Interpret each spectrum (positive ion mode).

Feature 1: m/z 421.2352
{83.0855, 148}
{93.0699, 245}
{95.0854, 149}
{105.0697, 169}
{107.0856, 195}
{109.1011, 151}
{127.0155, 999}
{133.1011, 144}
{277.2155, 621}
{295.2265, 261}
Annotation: Candidate ion formulas, none certain: C20H38O7P+, score 0.35. Fragments with one fitting formula: 133.1011 C10H13+, 109.1011 C8H13+, 107.0856 C8H11+, 105.0697 C8H9+, 95.0854 C7H11+, 93.0699 C7H9+, 83.0855 C6H11+. Retention time: 4.1 min.

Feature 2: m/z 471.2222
{83.0128, 154} "C4H3O2+"
{107.0857, 70} "C8H11+"
{125.0961, 999} "C8H13O+"
{183.0653, 383} "C9H11O4+"
{221.0811, 122} "C12H13O4+"
{223.0970, 83} "C12H15O4+"
{235.0963, 66} "C13H15O4+"
{249.1478, 125} "C15H21O3+"
{291.1583, 215} "C17H23O4+"
{309.1693, 264} "C17H25O5+"
Annotation: Ion formula probably C23H35O10+. Retention time: 3.4 min.

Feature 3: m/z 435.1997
{86.0967, 13}
{101.1374, 12}
{123.0254, 9}
{185.0420, 426} "C6H10NaO5+"
{235.0614, 11}
{235.1796, 11}
{255.1361, 16}
{273.1457, 299} "C15H22NaO3+"
{435.1988, 999} "C21H32NaO8+ precursor"
Annotation: Ion C21H32NaO8+, likely [M+Na]+ of C21H32O8; structure open. Class: Prenol lipids. This ion alone may not settle the call. Retention time: 3.5 min.

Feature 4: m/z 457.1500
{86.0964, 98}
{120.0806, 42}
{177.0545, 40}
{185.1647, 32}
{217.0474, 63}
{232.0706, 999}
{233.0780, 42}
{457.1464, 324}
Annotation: Fragments with one fitting formula: 86.0964 C5H12N+. Retention time: 3.0 min.

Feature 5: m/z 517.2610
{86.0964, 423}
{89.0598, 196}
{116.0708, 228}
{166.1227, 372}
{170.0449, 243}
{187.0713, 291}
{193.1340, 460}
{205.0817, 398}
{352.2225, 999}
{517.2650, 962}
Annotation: Fragments with one fitting formula: 166.1227 C10H16NO+, 116.0708 C5H10NO2+, 89.0598 C4H9O2+, 86.0964 C5H12N+. Retention time: 3.4 min.

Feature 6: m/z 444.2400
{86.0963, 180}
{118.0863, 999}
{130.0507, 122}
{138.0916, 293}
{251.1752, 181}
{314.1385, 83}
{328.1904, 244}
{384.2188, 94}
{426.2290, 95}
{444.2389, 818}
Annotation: Fragments with one fitting formula: 138.0916 C8H12NO+, 130.0507 C5H8NO3+, 118.0863 C5H12NO2+, 86.0963 C5H12N+. Retention time: 4.1 min.

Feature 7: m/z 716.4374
{86.0965, 239} "C5H12N+"
{120.0808, 168} "C8H10N+"
{147.0762, 426} "C5H11N2O3+"
{199.1809, 112} "C11H23N2O+"
{217.1339, 853} "C13H17N2O+"
{245.1283, 999} "C14H17N2O2+"
{246.1449, 412}
{344.1967, 498} "C19H26N3O3+"
{457.2804, 102}
{490.2652, 747} "C24H36N5O6+"
Annotation: Ion C36H58N7O8+, likely [M+H]+ of C36H57N7O8; structure open. Class: Polypeptides. Retention time: 3.0 min.

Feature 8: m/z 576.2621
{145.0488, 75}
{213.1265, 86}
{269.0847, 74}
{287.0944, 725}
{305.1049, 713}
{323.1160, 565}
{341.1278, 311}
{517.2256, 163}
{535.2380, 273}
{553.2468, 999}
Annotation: Not annotated. Retention time: 4.0 min.

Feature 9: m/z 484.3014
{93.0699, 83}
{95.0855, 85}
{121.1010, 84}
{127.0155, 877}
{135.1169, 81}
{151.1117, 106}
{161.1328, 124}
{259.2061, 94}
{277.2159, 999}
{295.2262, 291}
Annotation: Fragments with one fitting formula: 161.1328 C12H17+, 151.1117 C10H15O+, 135.1169 C10H15+, 121.1010 C9H13+, 95.0855 C7H11+, 93.0699 C7H9+. Retention time: 4.1 min.

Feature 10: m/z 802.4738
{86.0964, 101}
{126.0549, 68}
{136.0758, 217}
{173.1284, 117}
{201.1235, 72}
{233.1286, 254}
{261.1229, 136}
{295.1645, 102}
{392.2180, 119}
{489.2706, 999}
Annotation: Fragments with one fitting formula: 173.1284 C8H17N2O2+, 136.0758 C8H10NO+, 126.0549 C6H8NO2+, 86.0964 C5H12N+. Retention time: 3.3 min.

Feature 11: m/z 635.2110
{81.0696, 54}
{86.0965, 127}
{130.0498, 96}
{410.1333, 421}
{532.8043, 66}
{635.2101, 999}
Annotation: Fragments with one fitting formula: 130.0498 C5H8NO3+, 86.0965 C5H12N+, 81.0696 C6H9+. Retention time: 3.7 min.

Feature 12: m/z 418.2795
{81.0702, 92} "C6H9+"
{88.0393, 133} "C3H6NO2+"
{93.0700, 114} "C7H9+"
{106.0499, 999} "C3H8NO3+"
{142.1227, 139} "C8H16NO+"
{149.1328, 101} "C11H17+"
{188.1285, 124} "C9H18NO3+"
{277.2161, 131} "C18H29O2+"
{282.1697, 567}
{364.2485, 121} "C21H34NO4+"
Annotation: Ion C21H40NO7+, likely [M+H]+ of C21H39NO7; structure open. Retention time: 3.5 min.

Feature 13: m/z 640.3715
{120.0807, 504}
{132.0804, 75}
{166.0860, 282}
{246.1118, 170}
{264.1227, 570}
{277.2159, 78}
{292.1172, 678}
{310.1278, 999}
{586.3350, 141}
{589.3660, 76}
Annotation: Fragments with one fitting formula: 132.0804 C9H10N+, 120.0807 C8H10N+. Retention time: 3.7 min.

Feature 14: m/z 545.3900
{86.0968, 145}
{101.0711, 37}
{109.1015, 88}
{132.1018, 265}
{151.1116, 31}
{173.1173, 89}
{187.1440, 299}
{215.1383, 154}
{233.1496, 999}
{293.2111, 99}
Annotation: Candidate ion formulas, none certain: C27H53N4O7+, score 0.27. Fragments with one fitting formula: 173.1173 C9H17O3+, 132.1018 C6H14NO2+, 109.1015 C8H13+, 86.0968 C5H12N+. Retention time: 4.0 min.

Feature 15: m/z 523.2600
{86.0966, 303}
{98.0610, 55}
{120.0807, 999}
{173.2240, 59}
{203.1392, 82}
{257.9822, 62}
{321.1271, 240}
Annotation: Fragments with one fitting formula: 120.0807 C8H10N+, 86.0966 C5H12N+. Retention time: 3.7 min.

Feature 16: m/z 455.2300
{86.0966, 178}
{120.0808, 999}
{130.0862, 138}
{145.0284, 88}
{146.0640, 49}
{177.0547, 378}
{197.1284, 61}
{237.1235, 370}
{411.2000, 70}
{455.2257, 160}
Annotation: Fragments with one fitting formula: 130.0862 C6H12NO2+, 120.0808 C8H10N+, 86.0966 C5H12N+. Retention time: 3.1 min.

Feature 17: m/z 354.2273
{83.0128, 124} "C4H3O2+"
{107.0855, 67} "C8H11+"
{125.0961, 999} "C8H13O+"
{181.0494, 59} "C9H9O4+"
{183.0652, 217} "C9H11O4+"
{221.0810, 121}
{223.0965, 71} "C12H15O4+"
{249.1483, 91} "C15H21O3+"
{291.1584, 239} "C17H23O4+"
{309.1689, 212} "C17H25O5+"
Annotation: Ion formula probably C19H32NO5+. Retention time: 4.2 min.

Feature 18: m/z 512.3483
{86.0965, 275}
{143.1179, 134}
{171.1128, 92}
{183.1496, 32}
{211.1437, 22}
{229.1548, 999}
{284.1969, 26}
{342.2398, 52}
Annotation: Candidate ion formulas, none certain: C30H46N3O4+, score 0.62. Top candidate: [M+H]+ of C30H45N3O4. If C30H46N3O4+: assigned ions: 342.2398 C17H32N3O4+, 229.1548 C11H21N2O3+, 171.1128 C8H15N2O2+, 143.1179 C7H15N2O+, 86.0965 C5H12N+. Retention time: 3.0 min.

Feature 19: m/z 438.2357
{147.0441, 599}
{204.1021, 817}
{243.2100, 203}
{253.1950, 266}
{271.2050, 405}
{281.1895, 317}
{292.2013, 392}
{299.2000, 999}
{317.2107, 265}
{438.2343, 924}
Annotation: Unknown. Retention time: 3.5 min.

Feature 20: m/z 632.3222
{76.0218, 200} "C2H6NS+"
{109.1013, 74} "C8H13+"
{151.1118, 535} "C10H15O+"
{162.0219, 289} "C5H8NO3S+"
{173.1170, 155} "C9H17O3+"
{179.0484, 495}
{233.0591, 149}
{275.1995, 74}
{293.2105, 999} "C18H29O3+"
{308.0907, 417}
Annotation: Ion C29H50N3O10S+, likely [M+H]+ of C29H49N3O10S; structure open. Retention time: 3.7 min.

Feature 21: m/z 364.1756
{105.0335, 41} "C7H5O+"
{129.0700, 28}
{143.0856, 53} "C11H11+"
{157.1013, 52} "C12H13+"
{185.0965, 33}
{185.1325, 114} "C14H17+"
{198.1044, 22}
{213.1275, 999} "C15H17O+"
{231.1381, 848} "C15H19O2+"
Annotation: Ion C19H26NO6+, likely [M+NH4]+ of C19H22O6; structure open. Retention time: 3.3 min.

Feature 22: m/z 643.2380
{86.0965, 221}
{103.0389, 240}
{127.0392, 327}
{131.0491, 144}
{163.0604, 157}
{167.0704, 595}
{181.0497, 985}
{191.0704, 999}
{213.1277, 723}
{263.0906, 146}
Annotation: Fragments with one fitting formula: 127.0392 C6H7O3+, 103.0389 C4H7O3+, 86.0965 C5H12N+. Retention time: 3.7 min.

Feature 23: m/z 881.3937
{145.0284, 73} "C9H5O2+"
{177.0547, 371} "C10H9O3+"
{248.1277, 23}
{265.1545, 186} "C14H21N2O3+"
{441.2019, 92} "C24H29N2O6+"
{463.1840, 999}
Annotation: Ion formula probably C48H57N4O12+. A better scan would help confirm this. Retention time: 3.2 min.
Chance of each structure for C24H28N2O6 [2M+H]+: Diferuloyl putrescine, COc1cc(C=CC(=O)NCCCCNC(=O)C=Cc2ccc(O)c(OC)c2)ccc1O (30%); not listed (70%)

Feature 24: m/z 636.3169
{109.1010, 250} "C8H13+"
{139.1119, 481} "C9H15O+"
{151.1116, 340} "C10H15O+"
{162.0216, 503} "C5H8NO3S+"
{173.1172, 473} "C9H17O3+"
{179.0487, 698}
{193.1222, 243} "C12H17O2+"
{211.1328, 795} "C12H19O3+"
{293.2108, 999} "C18H29O3+"
{308.0902, 775}
Annotation: Ion C28H50N3O11S+, likely [M+H]+ of C28H49N3O11S; structure open. Retention time: 3.3 min.

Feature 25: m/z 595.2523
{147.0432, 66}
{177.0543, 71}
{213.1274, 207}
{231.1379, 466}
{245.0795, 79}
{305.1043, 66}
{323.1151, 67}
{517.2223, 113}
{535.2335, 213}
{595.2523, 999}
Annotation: Mass differences fit C2H4O2 to 535.2335. Retention time: 4.0 min.

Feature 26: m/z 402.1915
{106.0499, 541} "C3H8NO3+"
{119.0857, 196} "C9H11+"
{143.0854, 264} "C11H11+"
{147.0805, 216} "C10H11O+"
{171.0805, 256} "C12H11O+"
{171.1164, 216} "C13H15+"
{199.1119, 999} "C14H15O+"
{227.1055, 400} "C15H15O2+"
{324.1593, 265} "C20H22NO3+"
{352.1548, 186} "C21H22NO4+"
Annotation: Ion C22H28NO6+, likely [M+H]+ of C22H27NO6; structure open. Retention time: 4.1 min.
Chance of each structure for C22H27NO6 [M+H]+: Lucilactaene, CC=C(C=C(C)C=CC=CC=C(C)C(=O)C1C(O)=NC2(O)CCOC12)C(=O)OC (38%); CC=C(C=C(C)C=CC=CC=C(C)C(=O)C12OC1C(CCO)NC2=O)C(=O)OC (5%); not listed (57%)

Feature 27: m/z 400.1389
{86.0965, 60} "C5H12N+"
{116.0706, 999} "C5H10NO2+"
{165.0184, 531} "C8H5O4+"
{182.0819, 34}
{183.0288, 531} "C8H7O5+"
{201.1276, 110} "C14H17O+"
{285.0754, 579} "C16H13O5+"
{336.1955, 59}
{365.1737, 36}
{382.2032, 35}
Annotation: Ion C21H22NO7+, likely [M+H]+ of C21H21NO7; structure open. Retention time: 3.0 min.
Chance of each structure for C21H21NO7 [M+H]+: O=C1CC(c2ccc(O)cc2)Oc2cc(O)c(CN3CCCC3C(=O)O)c(O)c21 (in silico) (15%); not listed (85%)

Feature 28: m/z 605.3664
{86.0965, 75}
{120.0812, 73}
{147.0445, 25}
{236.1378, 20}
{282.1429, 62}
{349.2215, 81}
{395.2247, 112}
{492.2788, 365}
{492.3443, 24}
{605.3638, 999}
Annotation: Fragments with one fitting formula: 120.0812 C8H10N+, 86.0965 C5H12N+. Retention time: 3.1 min.

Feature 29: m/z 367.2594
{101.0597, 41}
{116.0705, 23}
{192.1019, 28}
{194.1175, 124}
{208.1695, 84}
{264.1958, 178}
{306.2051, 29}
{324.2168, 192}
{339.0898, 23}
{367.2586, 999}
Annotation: Candidate ion formulas, none certain: C20H35N2O4+, score 0.66. Top candidate: [M+H]+ of C20H34N2O4. If C20H35N2O4+: peaks explained: 324.2168 C18H30NO4+, 306.2051 C18H28NO3+, 264.1958 C16H26NO2+, 208.1695 C13H22NO+, 194.1175 C11H16NO2+, 192.1019 C11H14NO2+, 116.0705 C5H10NO2+, 101.0597 C5H9O2+. Retention time: 3.0 min.

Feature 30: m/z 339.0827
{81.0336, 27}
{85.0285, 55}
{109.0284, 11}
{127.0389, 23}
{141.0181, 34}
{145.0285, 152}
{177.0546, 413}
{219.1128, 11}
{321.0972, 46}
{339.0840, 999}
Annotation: Fragments with one fitting formula: 127.0389 C6H7O3+, 85.0285 C4H5O2+, 81.0336 C5H5O+. Retention time: 3.1 min.

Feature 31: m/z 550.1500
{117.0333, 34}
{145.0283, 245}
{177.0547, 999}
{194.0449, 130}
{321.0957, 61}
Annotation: Candidate ion formulas, none certain: C32H24NO8+, score 0.55. If C32H24NO8+: peaks explained: 194.0449 C9H8NO4+, 177.0547 C10H9O3+, 145.0283 C9H5O2+. Retention time: 3.2 min.

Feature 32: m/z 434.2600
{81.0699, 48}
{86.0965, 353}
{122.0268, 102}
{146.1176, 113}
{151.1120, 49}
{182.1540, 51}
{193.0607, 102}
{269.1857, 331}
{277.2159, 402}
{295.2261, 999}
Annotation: Fragments with one fitting formula: 146.1176 C7H16NO2+, 86.0965 C5H12N+. Retention time: 3.7 min.

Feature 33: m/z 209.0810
{91.0543, 148} "C7H7+"
{93.0335, 173} "C6H5O+"
{106.0413, 409} "C7H6O+•"
{121.0648, 489} "C8H9O+"
{125.0596, 133} "C7H9O2+"
{145.0284, 553} "C9H5O2+"
{149.0598, 839} "C9H9O2+"
{153.0910, 149} "C9H13O2+"
{177.0548, 999} "C10H9O3+"
{181.0861, 162} "C10H13O3+"
Annotation: [M+H]+ of C11H12O4; probably Sinapaldehyde, COc1cc(C=CC=O)cc(OC)c1O or a near isomer. Retention time: 3.4 min.
Chance of each structure for C11H12O4 [M+H]+: Sinapaldehyde, COc1cc(C=CC=O)cc(OC)c1O (46%); 6,8-dimethoxy-2H-chromen-7-ol, COc1cc2c(c(OC)c1O)OCC=C2 (5%); C=CCC1=CC(=O)C(OC)=C(OC)C1=O (in silico) (3%); not listed (46%)

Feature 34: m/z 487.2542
{86.0964, 81} "C5H12N+"
{145.0285, 143} "C9H5O2+"
{146.0319, 71}
{177.0547, 736} "C10H9O3+"
{178.0580, 455}
{197.1281, 58} "C10H17N2O2+"
{263.1387, 999} "C14H19N2O3+"
{265.1546, 215} "C14H21N2O3+"
{266.1576, 257}
{442.2061, 112}
Annotation: Ion C25H35N4O6+, likely [M+H]+ of C25H34N4O6; structure open. Retention time: 3.2 min.

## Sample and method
Species: Zea mays, Bacillus subtilis
MS platform: Q-Exactive
Preparation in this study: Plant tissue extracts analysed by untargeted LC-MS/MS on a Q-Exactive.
This injection: time: time point T4; material: seed
Project: Corn Time Laps II
Keywords: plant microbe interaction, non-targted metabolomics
